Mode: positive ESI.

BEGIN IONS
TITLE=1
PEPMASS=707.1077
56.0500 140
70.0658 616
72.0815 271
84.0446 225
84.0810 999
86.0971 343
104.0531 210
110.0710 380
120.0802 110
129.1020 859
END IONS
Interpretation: Small ions: 86.0971 C5H12N+, 84.0810 C5H10N+, 84.0446 C4H6NO+, 72.0815 C4H10N+, 70.0658 C4H8N+, 56.0500 C3H6N+. Often a marker: 86.0971 (leucine or isoleucine immonium), 84.0810 (lysine or pipecolate immonium), 84.0446 (glutamate or glutamine fragment); isomers are possible.

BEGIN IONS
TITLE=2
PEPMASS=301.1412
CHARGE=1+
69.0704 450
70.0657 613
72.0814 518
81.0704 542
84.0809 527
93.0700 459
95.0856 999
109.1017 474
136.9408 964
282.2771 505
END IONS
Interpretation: Small ions: 109.1017 C8H13+, 95.0856 C7H11+, 93.0700 C7H9+, 84.0809 C5H10N+, 81.0704 C6H9+, 72.0814 C4H10N+, 70.0657 C4H8N+, 69.0704 C5H9+. Often a marker: 84.0809 (lysine or pipecolate immonium), 70.0657 (proline immonium); isomers are possible.

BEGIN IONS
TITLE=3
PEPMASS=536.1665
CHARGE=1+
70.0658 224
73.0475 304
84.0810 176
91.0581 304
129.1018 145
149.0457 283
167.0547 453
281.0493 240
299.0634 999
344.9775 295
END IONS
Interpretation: Small ions: 84.0810 C5H10N+, 70.0658 C4H8N+. Often a marker: 84.0810 (lysine or pipecolate immonium), 70.0658 (proline immonium); isomers are possible.

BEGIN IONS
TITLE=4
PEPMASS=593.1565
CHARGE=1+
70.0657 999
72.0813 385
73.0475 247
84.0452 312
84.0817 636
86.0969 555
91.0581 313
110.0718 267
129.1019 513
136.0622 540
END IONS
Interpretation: Small ions: 136.0622 C5H6N5+, 110.0718 C5H8N3+, 86.0969 C5H12N+, 84.0817 C5H10N+, 84.0452 C4H6NO+, 72.0813 C4H10N+, 70.0657 C4H8N+. Often a marker: 136.0622 (protonated adenine), 110.0718 (histidine immonium), 84.0817 (lysine or pipecolate immonium); isomers are possible.

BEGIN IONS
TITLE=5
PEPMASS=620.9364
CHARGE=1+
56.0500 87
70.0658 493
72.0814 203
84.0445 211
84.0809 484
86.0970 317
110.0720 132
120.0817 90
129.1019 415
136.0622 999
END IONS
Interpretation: Small ions: 136.0622 C5H6N5+, 120.0817 C8H10N+, 110.0720 C5H8N3+, 86.0970 C5H12N+, 84.0809 C5H10N+, 84.0445 C4H6NO+, 72.0814 C4H10N+, 70.0658 C4H8N+, 56.0500 C3H6N+. Often a marker: 136.0622 (protonated adenine), 86.0970 (leucine or isoleucine immonium), 84.0809 (lysine or pipecolate immonium); isomers are possible.

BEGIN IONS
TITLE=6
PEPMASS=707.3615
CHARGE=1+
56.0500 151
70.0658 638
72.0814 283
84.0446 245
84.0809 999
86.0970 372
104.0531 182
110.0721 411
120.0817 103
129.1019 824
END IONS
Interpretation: Small ions: 120.0817 C8H10N+, 110.0721 C5H8N3+, 86.0970 C5H12N+, 84.0809 C5H10N+, 84.0446 C4H6NO+, 72.0814 C4H10N+, 70.0658 C4H8N+, 56.0500 C3H6N+. Often a marker: 110.0721 (histidine immonium), 86.0970 (leucine or isoleucine immonium), 84.0809 (lysine or pipecolate immonium); isomers are possible.

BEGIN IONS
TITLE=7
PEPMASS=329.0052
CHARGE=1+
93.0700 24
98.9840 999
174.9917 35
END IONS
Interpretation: Best ion formula, uncertain: C9H19Cl3O4P+. The selected precursor is its M+2 isotope peak. Estimated probability 0.80.

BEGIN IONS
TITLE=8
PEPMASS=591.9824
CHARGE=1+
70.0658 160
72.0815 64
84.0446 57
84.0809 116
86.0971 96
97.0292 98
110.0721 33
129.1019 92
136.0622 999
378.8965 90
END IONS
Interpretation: Small ions: 136.0622 C5H6N5+, 97.0292 C5H5O2+, 86.0971 C5H12N+, 84.0809 C5H10N+, 84.0446 C4H6NO+, 72.0815 C4H10N+, 70.0658 C4H8N+. Often a marker: 136.0622 (protonated adenine), 70.0658 (proline immonium); isomers are possible.

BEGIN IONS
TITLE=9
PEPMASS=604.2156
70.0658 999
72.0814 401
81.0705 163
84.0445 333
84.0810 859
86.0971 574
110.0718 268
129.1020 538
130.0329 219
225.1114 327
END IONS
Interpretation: Small ions: 110.0718 C5H8N3+, 86.0971 C5H12N+, 84.0810 C5H10N+, 84.0445 C4H6NO+, 81.0705 C6H9+, 72.0814 C4H10N+, 70.0658 C4H8N+. Often a marker: 110.0718 (histidine immonium), 86.0971 (leucine or isoleucine immonium), 84.0810 (lysine or pipecolate immonium); isomers are possible.

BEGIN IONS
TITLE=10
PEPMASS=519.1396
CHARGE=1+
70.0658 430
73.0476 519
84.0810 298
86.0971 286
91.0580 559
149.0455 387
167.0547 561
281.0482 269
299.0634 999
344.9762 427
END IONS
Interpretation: Small ions: 149.0455 C5H9O5+, 86.0971 C5H12N+, 84.0810 C5H10N+, 70.0658 C4H8N+. Often a marker: 86.0971 (leucine or isoleucine immonium), 84.0810 (lysine or pipecolate immonium), 70.0658 (proline immonium); isomers are possible.

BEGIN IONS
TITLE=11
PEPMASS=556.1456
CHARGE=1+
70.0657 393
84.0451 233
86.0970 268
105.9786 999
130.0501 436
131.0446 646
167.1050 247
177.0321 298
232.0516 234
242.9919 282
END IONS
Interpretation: Small ions: 130.0501 C5H8NO3+, 86.0970 C5H12N+, 84.0451 C4H6NO+, 70.0657 C4H8N+. Often a marker: 86.0970 (leucine or isoleucine immonium), 84.0451 (glutamate or glutamine fragment), 70.0657 (proline immonium); isomers are possible.

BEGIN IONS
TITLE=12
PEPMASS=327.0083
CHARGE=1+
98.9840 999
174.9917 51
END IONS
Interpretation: Best ion formula, uncertain: C9H19Cl3O4P+. Likely class: Organic phosphoric acids and derivatives. Estimated probability 0.89.
Chance of each structure for C9H18Cl3O4P [M+H]+: Tris(2-chloropropyl) phosphate, CC(Cl)COP(=O)(OCC(C)Cl)OCC(C)Cl (0.47); Tris(1-chloro-2-propyl)phosphate, CC(CCl)OP(=O)(OC(C)CCl)OC(C)CCl (0.18); Tris(3-chloropropyl) phosphate, O=P(OCCCCl)(OCCCCl)OCCCCl (0.06); bis(1-chloropropan-2-yl) 2-chloropropyl phosphate, CC(Cl)COP(=O)(OC(C)CCl)OC(C)CCl (0.04); something else (0.25)

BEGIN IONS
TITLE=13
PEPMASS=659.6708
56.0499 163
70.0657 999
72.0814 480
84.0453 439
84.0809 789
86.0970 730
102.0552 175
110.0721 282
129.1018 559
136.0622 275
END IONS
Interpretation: Small ions: 136.0622 C5H6N5+, 110.0721 C5H8N3+, 102.0552 C4H8NO2+, 86.0970 C5H12N+, 84.0809 C5H10N+, 84.0453 C4H6NO+, 72.0814 C4H10N+, 70.0657 C4H8N+, 56.0499 C3H6N+. Often a marker: 136.0622 (protonated adenine), 110.0721 (histidine immonium), 86.0970 (leucine or isoleucine immonium); isomers are possible.

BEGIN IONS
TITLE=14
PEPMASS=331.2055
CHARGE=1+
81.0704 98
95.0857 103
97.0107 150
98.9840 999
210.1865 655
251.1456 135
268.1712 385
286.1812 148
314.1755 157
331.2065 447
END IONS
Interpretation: Best ion formula, uncertain: C16H31N2O3S+. A better scan would help confirm this.

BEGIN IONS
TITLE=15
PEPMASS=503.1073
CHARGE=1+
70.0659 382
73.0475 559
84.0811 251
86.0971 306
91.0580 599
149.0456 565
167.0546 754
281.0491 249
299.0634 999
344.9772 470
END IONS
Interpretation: Small ions: 86.0971 C5H12N+, 84.0811 C5H10N+, 70.0659 C4H8N+. Often a marker: 86.0971 (leucine or isoleucine immonium), 84.0811 (lysine or pipecolate immonium), 70.0659 (proline immonium); isomers are possible.

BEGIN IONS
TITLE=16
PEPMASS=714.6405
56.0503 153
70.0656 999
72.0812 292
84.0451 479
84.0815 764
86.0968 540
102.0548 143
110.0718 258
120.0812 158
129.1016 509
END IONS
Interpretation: Small ions: 120.0812 C8H10N+, 110.0718 C5H8N3+, 102.0548 C4H8NO2+, 86.0968 C5H12N+, 84.0815 C5H10N+, 84.0451 C4H6NO+, 72.0812 C4H10N+, 70.0656 C4H8N+, 56.0503 C3H6N+. Often a marker: 120.0812 (phenylalanine immonium), 110.0718 (histidine immonium), 86.0968 (leucine or isoleucine immonium); isomers are possible.

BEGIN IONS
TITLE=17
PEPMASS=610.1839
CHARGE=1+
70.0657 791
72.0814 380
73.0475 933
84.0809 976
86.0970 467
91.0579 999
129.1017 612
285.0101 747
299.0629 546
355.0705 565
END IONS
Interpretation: Small ions: 86.0970 C5H12N+, 84.0809 C5H10N+, 72.0814 C4H10N+, 70.0657 C4H8N+. Often a marker: 84.0809 (lysine or pipecolate immonium), 70.0657 (proline immonium); isomers are possible.

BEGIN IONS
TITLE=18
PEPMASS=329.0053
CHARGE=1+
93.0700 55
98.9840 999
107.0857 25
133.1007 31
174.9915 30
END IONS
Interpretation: Best ion formula, uncertain: C9H19Cl3O4P+. The selected precursor is its M+2 isotope peak. Estimated probability 0.52.

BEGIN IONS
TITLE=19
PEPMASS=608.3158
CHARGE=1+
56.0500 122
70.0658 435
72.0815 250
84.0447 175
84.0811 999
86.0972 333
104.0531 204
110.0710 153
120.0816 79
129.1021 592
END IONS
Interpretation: Small ions: 120.0816 C8H10N+, 86.0972 C5H12N+, 84.0811 C5H10N+, 84.0447 C4H6NO+, 72.0815 C4H10N+, 70.0658 C4H8N+, 56.0500 C3H6N+. Often a marker: 84.0811 (lysine or pipecolate immonium), 84.0447 (glutamate or glutamine fragment), 70.0658 (proline immonium); isomers are possible.

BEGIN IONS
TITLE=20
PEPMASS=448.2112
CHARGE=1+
70.0657 295 C4H8N+
76.0221 359 C2H6NS+
81.0703 287 C6H9+
84.0446 236 C4H6NO+
84.0811 215 C5H10N+
116.0167 226 C4H6NOS+
149.0242 999 C8H5O3+
162.0209 437
198.1306 187
301.1567 571 C17H21N2O3+
END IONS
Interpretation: C19H34N3O7S+; most likely C19H33N3O7S as [M+H]+. No structure assigned. Likely class: Carboxylic acids and derivatives. A better scan would help confirm this. Estimated probability 0.87.
Chance of each structure for C19H33N3O7S [M+H]+: CCCCCCC(CC=O)SCC(NC(=O)CCC(N)C(=O)O)C(=O)NCC(=O)O (0.34); CCCCCCCC(C=O)SCC(NC(=O)CCC(N)C(=O)O)C(=O)NCC(=O)O (in silico) (0.03); something else (0.63)

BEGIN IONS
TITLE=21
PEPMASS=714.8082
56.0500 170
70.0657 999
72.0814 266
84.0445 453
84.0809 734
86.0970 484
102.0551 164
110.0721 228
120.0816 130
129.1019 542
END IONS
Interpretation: Small ions: 120.0816 C8H10N+, 110.0721 C5H8N3+, 102.0551 C4H8NO2+, 86.0970 C5H12N+, 84.0809 C5H10N+, 84.0445 C4H6NO+, 72.0814 C4H10N+, 70.0657 C4H8N+, 56.0500 C3H6N+. Often a marker: 110.0721 (histidine immonium), 86.0970 (leucine or isoleucine immonium), 84.0809 (lysine or pipecolate immonium); isomers are possible.

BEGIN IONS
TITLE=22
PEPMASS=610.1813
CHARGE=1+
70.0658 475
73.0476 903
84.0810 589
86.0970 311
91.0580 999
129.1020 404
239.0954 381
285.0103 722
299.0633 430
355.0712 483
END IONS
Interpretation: Likely siloxane background ion. Estimated probability 0.95.

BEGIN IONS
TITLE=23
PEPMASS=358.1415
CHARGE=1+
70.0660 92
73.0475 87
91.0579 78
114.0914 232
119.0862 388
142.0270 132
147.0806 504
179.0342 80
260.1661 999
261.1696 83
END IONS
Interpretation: Precursor loses H3PO4 to 260.1661. Tentative formulas, best first: C16H25NO6P+ 0.51. If C16H25NO6P+: assigned ions: 260.1661 C16H22NO2+, 147.0806 C10H11O+, 142.0270 C2H9NO4P+, 119.0862 C9H11+, 114.0914 C6H12NO+, 70.0660 C4H8N+.

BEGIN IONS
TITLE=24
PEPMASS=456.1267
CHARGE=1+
70.0656 234 C4H8N+
86.0970 107 C5H12N+
114.0377 331 C5H8NS+
120.0811 165 C8H10N+
122.0273 132 C3H8NO2S+
148.0756 108 C9H10NO+
160.0420 999
176.0701 278
217.0635 207
220.0432 170 C11H10NO2S+
END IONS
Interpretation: Composition C19H26N3O6S2+; not identified further. Likely class: Carboxylic acids and derivatives. Estimated probability 0.93.

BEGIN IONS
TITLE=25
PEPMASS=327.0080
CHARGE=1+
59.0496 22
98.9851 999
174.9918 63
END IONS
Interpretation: Best ion formula, uncertain: C9H19Cl3O4P+.

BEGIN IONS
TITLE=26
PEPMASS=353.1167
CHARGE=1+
59.0496 481 C3H7O+
91.0551 279 C7H7+
100.0398 281 C4H6NO2+
114.0378 241 C5H8NS+
128.0531 999 C6H10NS+
160.0423 688
162.1273 334
174.0586 884 C7H12NO2S+
230.1398 218
275.2086 234
END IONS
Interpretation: C16H21N2O5S+; most likely C16H20N2O5S as [M+H]+. No structure assigned. Estimated probability 0.76.
Chance of each structure for C16H20N2O5S [M+H]+: Benzylpenicilloic acid, CC1(C)SC(C(NC(=O)Cc2ccccc2)C(=O)O)NC1C(=O)O (0.32); CC1(C)C(C(=O)O)N2C(=O)C(NC(=O)Cc3ccccc3)C2[SH]1O (0.04); something else (0.64)

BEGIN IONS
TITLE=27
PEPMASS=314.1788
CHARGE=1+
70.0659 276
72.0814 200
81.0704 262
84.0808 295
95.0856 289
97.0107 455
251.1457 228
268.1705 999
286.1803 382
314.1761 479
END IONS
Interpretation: Small ions: 95.0856 C7H11+, 84.0808 C5H10N+, 81.0704 C6H9+, 72.0814 C4H10N+, 70.0659 C4H8N+. Often a marker: 84.0808 (lysine or pipecolate immonium), 70.0659 (proline immonium); isomers are possible.

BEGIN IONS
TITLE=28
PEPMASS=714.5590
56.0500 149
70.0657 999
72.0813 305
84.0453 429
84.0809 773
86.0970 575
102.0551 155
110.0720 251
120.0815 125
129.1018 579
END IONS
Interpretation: Small ions: 120.0815 C8H10N+, 110.0720 C5H8N3+, 102.0551 C4H8NO2+, 86.0970 C5H12N+, 84.0809 C5H10N+, 84.0453 C4H6NO+, 72.0813 C4H10N+, 70.0657 C4H8N+, 56.0500 C3H6N+. Often a marker: 110.0720 (histidine immonium), 86.0970 (leucine or isoleucine immonium), 84.0809 (lysine or pipecolate immonium); isomers are possible.

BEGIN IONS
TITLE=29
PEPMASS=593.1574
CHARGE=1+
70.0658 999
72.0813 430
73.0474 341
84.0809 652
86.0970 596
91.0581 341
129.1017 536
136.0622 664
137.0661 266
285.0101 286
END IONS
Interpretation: Small ions: 136.0622 C5H6N5+, 86.0970 C5H12N+, 84.0809 C5H10N+, 72.0813 C4H10N+, 70.0658 C4H8N+. Often a marker: 136.0622 (protonated adenine), 84.0809 (lysine or pipecolate immonium), 70.0658 (proline immonium); isomers are possible.

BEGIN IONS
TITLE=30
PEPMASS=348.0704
69.0340 29
70.0657 29
81.0704 22
95.0858 20
97.0292 95 C5H5O2+
129.1018 23
136.0622 999 C5H6N5+ protonated adenine
153.1281 25
250.1786 23
END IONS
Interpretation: [M+H]+ of C10H14N5O7P, probably adenosine 5'-monophosphate, Nc1ncnc2c1ncn2C1OC(COP(=O)(O)O)C(O)C1O. Likely class: Purine nucleotides. Estimated probability 0.77.
Chance of each structure for C10H14N5O7P [M+H]+: adenosine 5'-monophosphate, Nc1ncnc2c1ncn2C1OC(COP(=O)(O)O)C(O)C1O (0.77); 2'-Adenylic acid, Nc1ncnc2c1ncn2C1OC(CO)C(O)C1OP(=O)(O)O (0.05); 3'-AMP, Nc1ncnc2c1ncn2C1OC(CO)C(OP(=O)(O)O)C1O (0.04); 7-(5-O-phosphono-ribofuranosyl)-7H-purin-2-amine, N=c1nc2ncn(C3OC(COP(=O)(O)O)C(O)C3O)c2c[nH]1 (0.03); something else (0.11)

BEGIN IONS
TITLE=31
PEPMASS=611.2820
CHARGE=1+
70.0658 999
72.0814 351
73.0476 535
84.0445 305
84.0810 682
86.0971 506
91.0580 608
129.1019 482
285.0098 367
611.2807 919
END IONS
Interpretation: Small ions: 86.0971 C5H12N+, 84.0810 C5H10N+, 84.0445 C4H6NO+, 72.0814 C4H10N+, 70.0658 C4H8N+. Often a marker: 84.0810 (lysine or pipecolate immonium), 84.0445 (glutamate or glutamine fragment), 70.0658 (proline immonium); isomers are possible.

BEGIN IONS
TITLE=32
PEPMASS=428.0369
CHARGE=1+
70.0657 33
73.0476 38
85.0290 25
91.0579 40
97.0291 39
136.0622 999 C5H6N5+
137.0644 21
348.0725 23
359.0252 29
END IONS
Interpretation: [M+H]+ of C10H15N5O10P2; probably Adenosine 5'-diphosphate, Nc1ncnc2c1ncn2C1OC(COP(=O)(O)OP(=O)(O)O)C(O)C1O or a near isomer. Likely class: Purine nucleotides. Estimated probability 0.75.
Chance of each structure for C10H15N5O10P2 [M+H]+: Adenosine 5'-diphosphate, Nc1ncnc2c1ncn2C1OC(COP(=O)(O)OP(=O)(O)O)C(O)C1O (0.36); Adenosine 3',5'-diphosphate, Nc1ncnc2c1ncn2C1OC(COP(=O)(O)O)C(OP(=O)(O)O)C1O (0.06); something else (0.58)

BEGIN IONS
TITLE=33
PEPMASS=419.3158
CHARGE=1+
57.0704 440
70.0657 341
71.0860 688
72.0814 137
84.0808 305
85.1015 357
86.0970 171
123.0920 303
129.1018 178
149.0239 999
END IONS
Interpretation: Small ions: 123.0920 C7H11N2+, 86.0970 C5H12N+, 85.1015 C6H13+, 84.0808 C5H10N+, 72.0814 C4H10N+, 71.0860 C5H11+, 70.0657 C4H8N+, 57.0704 C4H9+. Often a marker: 86.0970 (leucine or isoleucine immonium), 84.0808 (lysine or pipecolate immonium), 70.0657 (proline immonium); isomers are possible.

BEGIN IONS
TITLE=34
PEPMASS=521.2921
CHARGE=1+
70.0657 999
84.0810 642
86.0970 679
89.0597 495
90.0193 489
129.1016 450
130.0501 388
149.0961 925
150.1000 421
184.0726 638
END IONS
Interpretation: Small ions: 130.0501 C5H8NO3+, 89.0597 C4H9O2+, 86.0970 C5H12N+, 84.0810 C5H10N+, 70.0657 C4H8N+. Often a marker: 89.0597 (polyethylene glycol unit), 84.0810 (lysine or pipecolate immonium), 70.0657 (proline immonium); isomers are possible.

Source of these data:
Organism listed for the study: Rattus norvegicus
Instrument: Thermo Q Exactive HF-X Orbitrap
Method: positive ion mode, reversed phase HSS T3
Run details: chromatography: Reversed phase; ACQUITY UPLC HSS T3 (100 x 2.1mm,1.8um); material: Rat H9C2 cell line
Dataset: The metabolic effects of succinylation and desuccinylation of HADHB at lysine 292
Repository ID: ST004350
